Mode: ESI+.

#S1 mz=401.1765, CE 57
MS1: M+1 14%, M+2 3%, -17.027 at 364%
52.9649 5
60.0448 15 C2H6NO+
70.0652 100 C4H8N+
86.0970 7 C5H12N+
95.0607 6 C5H7N2+
96.0445 12 C5H6NO+
112.0870 15
115.0869 13 C5H11N2O+
116.0709 18 C5H10NO2+
126.0544 5 C6H8NO2+
130.0495 6 C5H8NO3+
138.0555 16 C7H8NO2+
158.0926 6
168.0666 6
202.9864 5
204.0864 24 C8H14NO5+
211.1435 5 C11H19N2O2+
222.0982 16 C8H16NO6+
286.1504 14 C10H24NO8+
304.1634 7
366.1387 6 C14H24NO10+
397.7104 5
Assignment: Tentatively Gal.beta.1-4GlcNAc, CC(=O)NC1C(O)OC(CO)C(OC2OC(CO)C(O)C(O)C2O)C1O or a related isomer (C14H25NO11, [M+NH4]+). Class: Organooxygen compounds. This ion alone may not settle the call. Retention time: 504 s.

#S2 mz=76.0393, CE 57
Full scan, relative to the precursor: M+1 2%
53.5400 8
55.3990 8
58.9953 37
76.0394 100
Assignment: Best ion formula, uncertain: C2H6NO2+. A better scan would help confirm this. Retention time: 505 s.

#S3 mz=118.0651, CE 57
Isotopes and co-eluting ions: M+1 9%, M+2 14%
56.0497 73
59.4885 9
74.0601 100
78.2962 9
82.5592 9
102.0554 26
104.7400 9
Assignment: The ion is C8H8N+. A better scan would help confirm this. Much of the strong signal is not assigned to this ion. Retention time: 505 s.

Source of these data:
Source: Homo sapiens; Rickettsia parkeri
Mass spectrometer: Thermo Q Exactive HF hybrid Orbitrap
Sample metadata: time: 4 days; treatment: Rickettsia parkeri infection; strain: A549; material: A549 cells; genotype: Rickettsia parkeri & human
Dataset: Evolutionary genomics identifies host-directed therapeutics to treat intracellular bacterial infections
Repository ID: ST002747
